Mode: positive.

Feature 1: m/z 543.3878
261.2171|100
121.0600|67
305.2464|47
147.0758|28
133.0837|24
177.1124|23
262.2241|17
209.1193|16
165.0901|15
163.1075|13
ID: Ion formula probably C30H55O8+. Another ion of the same compound would help confirm this. Much of the strong signal is not assigned to this ion. It comes off at 6.8 min.

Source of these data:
Source given for the study: animalia
MS platform: maXis
Preparation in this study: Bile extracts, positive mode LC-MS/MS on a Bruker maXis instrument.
Material: bile
Method: positive mode LC-MS/MS, maXis
Study: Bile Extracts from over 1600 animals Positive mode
Tags: Bile Acids, Animals, Bile Salts
Repository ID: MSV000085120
